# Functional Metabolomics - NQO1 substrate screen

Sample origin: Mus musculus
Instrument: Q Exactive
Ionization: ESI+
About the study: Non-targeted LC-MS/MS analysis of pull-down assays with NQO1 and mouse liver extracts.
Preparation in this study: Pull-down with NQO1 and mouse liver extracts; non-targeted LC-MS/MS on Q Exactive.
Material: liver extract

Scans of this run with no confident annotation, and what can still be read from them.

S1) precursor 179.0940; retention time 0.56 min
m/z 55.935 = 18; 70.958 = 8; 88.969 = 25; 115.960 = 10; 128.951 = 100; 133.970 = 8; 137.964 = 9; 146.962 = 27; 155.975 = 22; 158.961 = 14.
Reads as inorganic or metal-containing ion. (p = 0.80)

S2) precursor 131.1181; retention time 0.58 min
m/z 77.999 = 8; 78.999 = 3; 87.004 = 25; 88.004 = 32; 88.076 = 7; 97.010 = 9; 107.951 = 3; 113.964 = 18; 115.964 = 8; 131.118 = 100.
Tentative composition C6H15N2O+.

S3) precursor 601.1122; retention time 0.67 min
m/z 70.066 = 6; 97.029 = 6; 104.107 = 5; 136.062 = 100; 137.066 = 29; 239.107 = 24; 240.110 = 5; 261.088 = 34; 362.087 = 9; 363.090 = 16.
No confident formula. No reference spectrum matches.

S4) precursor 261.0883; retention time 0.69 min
m/z 84.045 = 5 = C4H6NO+ (C4H12NNaO3S lost); 84.081 = 3 = C5H10N+ (C3H8NNaO4S lost); 85.029 = 3 = C4H5O2+ (C4H13N2NaO2S lost); 86.097 = 15 = C5H12N+ (C3H6NNaO4S lost); 130.050 = 2 = C5H8NO3+ (C3H10NNaOS lost); 132.102 = 11 = C6H14NO2+ (C2H4NNaO2S lost); 157.134 = 5 = C8H17N2O+ (HNaO3S lost); 198.113 = 3; 244.118 = 2; 261.088 = 100 = precursor.
[M+Na]+ of C8H18N2O4S; a weak lead is 4-(2-Hydroxyethyl)-1-piperazineethanesulfonic acid, O=S(=O)(O)CCN1CCN(CCO)CC1 or something close to it. (p = 0.69).
Candidates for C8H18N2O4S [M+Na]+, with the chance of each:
  4-(2-Hydroxyethyl)-1-piperazineethanesulfonic acid, O=S(=O)(O)CCN1CCN(CCO)CC1 (0.36)
  something else (0.64)

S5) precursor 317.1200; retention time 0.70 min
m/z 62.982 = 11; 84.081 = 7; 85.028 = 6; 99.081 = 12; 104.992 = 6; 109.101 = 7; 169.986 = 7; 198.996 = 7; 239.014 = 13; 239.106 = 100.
No confident formula. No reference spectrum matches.

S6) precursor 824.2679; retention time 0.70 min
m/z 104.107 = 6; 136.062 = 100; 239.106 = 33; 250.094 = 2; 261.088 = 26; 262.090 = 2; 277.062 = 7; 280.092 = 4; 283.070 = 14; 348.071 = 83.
No confident formula. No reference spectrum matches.

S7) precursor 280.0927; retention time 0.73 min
m/z 86.097 = 14 = C5H12N+ (C3H8NaO6P lost); 104.107 = 74 = C5H14NO+ choline; 104.992 = 2; 118.972 = 2; 176.993 = 1; 221.019 = 100 = C5H11NaO6P+ (C3H9N lost); 239.014 = 5; 262.091 = 1; 280.092 = 48 = precursor.
[M+Na]+ of C8H20NO6P, probably Glycero-3-phosphocholine, C[N+](C)(C)CCOP(=O)([O-])OCC(O)CO. (p = 0.83).
Candidates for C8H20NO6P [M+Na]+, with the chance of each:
  Glycero-3-phosphocholine, C[N+](C)(C)CCOP(=O)([O-])OCC(O)CO (0.83)
  something else (0.17)

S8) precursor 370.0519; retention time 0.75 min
m/z 119.011 = 30 = C5H4NaO2+; 120.966 = 44; 132.077 = 31 = C4H10N3O2+; 136.062 = 17 = C5H6N5+; 158.044 = 100; 234.998 = 17; 239.107 = 38; 241.031 = 11; 250.094 = 17; 370.052 = 21 = precursor.
Likely adenosine 5'-monophosphate, Nc1ncnc2c1ncn2C1OC(COP(=O)(O)O)C(O)C1O or a close isomer (C10H14N5O7P, [M+Na]+). (p = 0.73).
Candidates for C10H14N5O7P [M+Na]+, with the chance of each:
  adenosine 5'-monophosphate, Nc1ncnc2c1ncn2C1OC(COP(=O)(O)O)C(O)C1O (0.50)
  Alpha-adenosine monophosphate, Nc1ncnc2ncn(C3OC(COP(=O)(O)O)C(O)C3O)c12 (0.05)
  3'-AMP, Nc1ncnc2c1ncn2C1OC(CO)C(OP(=O)(O)O)C1O (0.03)
  something else (0.42)
